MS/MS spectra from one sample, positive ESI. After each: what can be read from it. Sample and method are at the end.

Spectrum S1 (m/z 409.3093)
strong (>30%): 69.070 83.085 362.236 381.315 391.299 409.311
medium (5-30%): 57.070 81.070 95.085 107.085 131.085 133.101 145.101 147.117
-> Best ion formula, uncertain: C28H41O2+. tR 431 s.
Annotated peaks: m/z 409.311 C28H41O2+ (precursor); m/z 391.299 C28H39O+ (H2O lost); m/z 381.315 C27H41O+ (CO lost); m/z 147.117 C11H15+; m/z 145.101 C11H13+; m/z 133.101 C10H13+; m/z 131.085 C10H11+; m/z 107.085 C8H11+; m/z 95.085 C7H11+; m/z 83.085 C6H11+; m/z 81.070 C6H9+; m/z 69.070 C5H9+; m/z 57.070 C4H9+

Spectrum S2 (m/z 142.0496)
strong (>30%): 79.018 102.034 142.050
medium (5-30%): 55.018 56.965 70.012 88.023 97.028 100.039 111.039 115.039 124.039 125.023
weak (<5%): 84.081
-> Best ion formula, uncertain: C6H8NO3+. tR 434 s.
Annotated peaks: m/z 142.050 C6H8NO3+ (precursor); m/z 125.023 C6H5O3+ (NH3 lost); m/z 124.039 C6H6NO2+ (H2O lost); m/z 115.039 C5H7O3+ (HCN lost); m/z 100.039 C4H6NO2+ (C2H2O lost); m/z 97.028 C5H5O2+ (CH3NO lost); m/z 79.018 C5H3O+ (CH5NO2 lost); m/z 55.018 C3H3O+ (C3H5NO2 lost)

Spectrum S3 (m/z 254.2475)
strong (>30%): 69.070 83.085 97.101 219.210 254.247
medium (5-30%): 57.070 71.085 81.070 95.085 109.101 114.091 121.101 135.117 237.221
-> C16H32NO+; most likely C16H31NO as [M+H]+. No structure assigned. Class: Fatty Acyls. tR 433 s.
Annotated peaks: m/z 254.247 C16H32NO+ (precursor); m/z 237.221 C16H29O+ (NH3 lost); m/z 219.210 C16H27+ (H2O + NH3 lost); m/z 135.117 C10H15+; m/z 121.101 C9H13+; m/z 114.091 C6H12NO+; m/z 109.101 C8H13+; m/z 97.101 C7H13+; m/z 95.085 C7H11+; m/z 83.085 C6H11+; m/z 81.070 C6H9+; m/z 71.085 C5H11+; m/z 69.070 C5H9+; m/z 57.070 C4H9+

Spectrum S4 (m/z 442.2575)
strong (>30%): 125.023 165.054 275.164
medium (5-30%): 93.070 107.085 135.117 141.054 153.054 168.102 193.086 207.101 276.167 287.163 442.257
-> Best ion formula, uncertain: C26H36NO5+. This spectrum alone may not be enough to confirm it. tR 432 s.
Annotated peaks: m/z 442.257 C26H36NO5+ (precursor); m/z 287.163 C18H23O3+; m/z 275.164 C17H23O3+; m/z 207.101 C12H15O3+; m/z 193.086 C11H13O3+; m/z 168.102 C9H14NO2+; m/z 165.054 C9H9O3+; m/z 153.054 C8H9O3+; m/z 141.054 C7H9O3+; m/z 135.117 C10H15+; m/z 125.023 C6H5O3+; m/z 107.085 C8H11+; m/z 93.070 C7H9+

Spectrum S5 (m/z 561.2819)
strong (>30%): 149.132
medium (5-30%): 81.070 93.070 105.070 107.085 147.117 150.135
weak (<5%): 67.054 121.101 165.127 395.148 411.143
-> Formula candidates: C34H41O7+, score 0.12. By mass alone: 149.132 C11H17+, 147.117 C11H15+, 107.085 C8H11+, 105.070 C8H9+, 93.070 C7H9+, 81.070 C6H9+. tR 432 s.

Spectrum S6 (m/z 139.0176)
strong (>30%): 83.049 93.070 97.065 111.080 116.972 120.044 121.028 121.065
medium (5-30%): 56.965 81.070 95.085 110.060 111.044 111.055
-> Not annotated. tR 433 s.

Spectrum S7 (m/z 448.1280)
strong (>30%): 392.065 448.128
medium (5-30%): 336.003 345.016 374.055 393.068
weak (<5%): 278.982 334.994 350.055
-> Likely metal adduct ion. tR 433 s.

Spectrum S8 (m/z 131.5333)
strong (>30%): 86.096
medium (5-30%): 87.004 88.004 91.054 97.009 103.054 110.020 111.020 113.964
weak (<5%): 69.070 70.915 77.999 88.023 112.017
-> Not annotated. tR 432 s.

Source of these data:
Organism or sample type: Alternaria
Mass spectrometer: Q Exactive
Run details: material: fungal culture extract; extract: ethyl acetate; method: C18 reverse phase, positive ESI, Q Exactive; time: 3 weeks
Title: Chemical and Genetic Fungal Diversity
